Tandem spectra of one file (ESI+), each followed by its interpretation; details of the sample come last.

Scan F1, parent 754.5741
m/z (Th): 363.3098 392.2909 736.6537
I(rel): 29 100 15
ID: Tentative composition C43H81NO7P+. Class: Glycerophospholipids. Elutes at 22.4 min.
Peaks:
  m/z 392.2909 C20H43NO4P+

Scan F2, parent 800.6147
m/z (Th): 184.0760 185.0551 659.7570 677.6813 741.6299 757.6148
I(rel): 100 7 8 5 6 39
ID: C45H87NO8P+; most likely C45H86NO8P as [M+H]+. No structure assigned. Class: Glycerophospholipids. This scan alone may not settle the call. Elutes at 21.8 min.
Peaks:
  m/z 184.0760 C12H10NO+
  m/z 757.6148 C44H86O7P+ loss of HNCO

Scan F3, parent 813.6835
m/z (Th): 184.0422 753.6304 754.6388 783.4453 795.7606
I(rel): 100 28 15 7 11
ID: The ion is C47H94N2O6P+. This scan alone may not settle the call. Elutes at 22.6 min.

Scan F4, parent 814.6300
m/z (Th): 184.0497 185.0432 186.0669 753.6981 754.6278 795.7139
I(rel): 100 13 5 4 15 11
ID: Tentative composition C46H89NO8P+. Class: Glycerophospholipids. This scan alone may not settle the call. Elutes at 22.1 min.

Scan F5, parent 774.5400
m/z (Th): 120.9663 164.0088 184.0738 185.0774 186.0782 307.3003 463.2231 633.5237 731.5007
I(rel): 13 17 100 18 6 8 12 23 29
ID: Tentative composition C43H78NNaO7P+. Class: Glycerophospholipids. This scan alone may not settle the call. Elutes at 21.9 min.
Peaks:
  m/z 164.0088 C2H8NNaO4P+
  m/z 307.3003 C21H39O+
  m/z 463.2231 C23H37NaO6P+
  m/z 731.5007 C41H73NaO7P+ loss of C2H5N

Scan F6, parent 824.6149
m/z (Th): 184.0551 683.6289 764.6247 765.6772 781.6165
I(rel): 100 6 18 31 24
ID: The ion is C47H87NO8P+. This scan alone may not settle the call. Much of the strong signal is not assigned to this ion. Elutes at 21.6 min.

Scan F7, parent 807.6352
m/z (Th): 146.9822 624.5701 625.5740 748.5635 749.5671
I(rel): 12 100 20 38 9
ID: A weak lead: SM 40:2;O2, C45H89N2O6P, [M+Na]+. Elutes at 22.2 min.
Peaks:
  m/z 146.9822 C2H5NaO4P+
  m/z 748.5635 C42H80NNaO6P+ loss of C3H9N

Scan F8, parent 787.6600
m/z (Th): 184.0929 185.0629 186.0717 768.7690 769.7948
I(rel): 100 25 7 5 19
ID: Tentative composition C45H90N2O6P+. What was isolated is the M+2 isotope of that ion. Elutes at 21.9 min.

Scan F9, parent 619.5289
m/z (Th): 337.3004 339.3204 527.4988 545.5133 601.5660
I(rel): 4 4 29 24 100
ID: Reads as inorganic or metal-containing ion. Elutes at 22.5 min.

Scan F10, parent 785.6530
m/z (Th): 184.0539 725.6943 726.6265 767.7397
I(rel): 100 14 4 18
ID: Tentative composition C45H90N2O6P+. Elutes at 22.4 min.

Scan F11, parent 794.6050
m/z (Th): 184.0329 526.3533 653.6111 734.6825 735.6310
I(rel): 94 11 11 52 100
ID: Tentative composition C46H85NO7P+. Elutes at 21.6 min.

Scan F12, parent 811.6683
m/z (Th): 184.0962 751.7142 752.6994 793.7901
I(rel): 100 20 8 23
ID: C47H92N2O6P+; most likely C47H91N2O6P as [M+H]+. No structure assigned. Class: Sphingolipids. This scan alone may not settle the call. Elutes at 22.5 min.
Peaks:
  m/z 184.0962 C9H14NO3+

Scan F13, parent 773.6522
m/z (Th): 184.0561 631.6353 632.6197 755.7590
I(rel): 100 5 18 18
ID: Tentative composition C44H90N2O6P+. This scan alone may not settle the call. Much of the strong signal is not assigned to this ion. Elutes at 22.4 min.

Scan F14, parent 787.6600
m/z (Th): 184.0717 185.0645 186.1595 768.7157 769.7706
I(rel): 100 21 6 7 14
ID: Tentative composition C45H90N2O6P+. What was isolated is the M+2 isotope of that ion. Elutes at 22.3 min.

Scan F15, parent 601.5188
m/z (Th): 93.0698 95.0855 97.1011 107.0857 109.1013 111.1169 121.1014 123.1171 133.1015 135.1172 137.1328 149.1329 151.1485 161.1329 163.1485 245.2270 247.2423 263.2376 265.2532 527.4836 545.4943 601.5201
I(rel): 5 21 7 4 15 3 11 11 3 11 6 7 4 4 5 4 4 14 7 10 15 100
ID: Tentative composition C39H69O4+. Elutes at 22.5 min.
Peaks:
  m/z 93.0698 C7H9+
  m/z 95.0855 C7H11+
  m/z 97.1011 C7H13+
  m/z 107.0857 C8H11+
  m/z 109.1013 C8H13+
  m/z 111.1169 C8H15+
  m/z 121.1014 C9H13+
  m/z 123.1171 C9H15+
  m/z 133.1015 C10H13+
  m/z 135.1172 C10H15+
  m/z 137.1328 C10H17+
  m/z 149.1329 C11H17+
  m/z 151.1485 C11H19+
  m/z 161.1329 C12H17+
  m/z 163.1485 C12H19+
  m/z 245.2270 C18H29+
  m/z 247.2423 C18H31+
  m/z 263.2376 C18H31O+
  m/z 265.2532 C18H33O+
  m/z 527.4836 C36H63O2+ loss of C3H6O2
  m/z 545.4943 C36H65O3+ loss of C3H4O
  m/z 601.5201 C39H69O4+ precursor

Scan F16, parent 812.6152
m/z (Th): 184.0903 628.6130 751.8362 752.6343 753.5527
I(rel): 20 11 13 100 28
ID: Likely the lipid PC 38:3 (C46H86NO8P, [M+H]+). This scan alone may not settle the call. Elutes at 22.0 min.

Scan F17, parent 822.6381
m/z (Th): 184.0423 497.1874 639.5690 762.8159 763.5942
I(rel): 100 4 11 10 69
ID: Tentative composition C48H89NO7P+. This scan alone may not settle the call. Elutes at 21.7 min.

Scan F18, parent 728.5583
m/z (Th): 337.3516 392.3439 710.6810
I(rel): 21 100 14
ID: A weak lead: PE 36:1, C41H80NO8P, [M+H-H2O]+. Elutes at 22.1 min.

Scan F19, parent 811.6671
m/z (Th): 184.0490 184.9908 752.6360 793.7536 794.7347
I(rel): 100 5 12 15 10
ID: Likely the lipid SM 42:3;O2 (C47H91N2O6P, [M+H]+). This scan alone may not settle the call. Elutes at 22.1 min.
Peaks:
  m/z 752.6360 C45H87NO5P+ loss of C2H5NO

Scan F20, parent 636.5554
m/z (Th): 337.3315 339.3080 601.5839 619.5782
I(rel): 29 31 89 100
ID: Tentative composition C39H74NO5+. This scan alone may not settle the call. Much of the strong signal is not assigned to this ion. Elutes at 22.5 min.

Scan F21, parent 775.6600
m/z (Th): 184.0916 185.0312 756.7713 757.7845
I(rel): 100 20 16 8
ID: Tentative composition C44H90N2O6P+. What was isolated is the M+2 isotope of that ion. Elutes at 22.6 min.

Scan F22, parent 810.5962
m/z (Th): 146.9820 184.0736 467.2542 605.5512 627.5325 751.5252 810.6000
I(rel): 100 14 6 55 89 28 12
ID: Tentative composition C44H86NNaO8P+. This scan alone may not settle the call. Elutes at 22.0 min.
Peaks:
  m/z 146.9820 C2H5NaO4P+
  m/z 467.2542 C23H41NaO6P+
  m/z 751.5252 C41H77NaO8P+ loss of C3H9N
  m/z 810.6000 C44H86NNaO8P+ precursor

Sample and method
Organism or sample type: Homo sapiens
MS platform: LTQ Velos ETD
Material: blood plasma
Method: LC-MS/MS lipidomics positive mode
Clinical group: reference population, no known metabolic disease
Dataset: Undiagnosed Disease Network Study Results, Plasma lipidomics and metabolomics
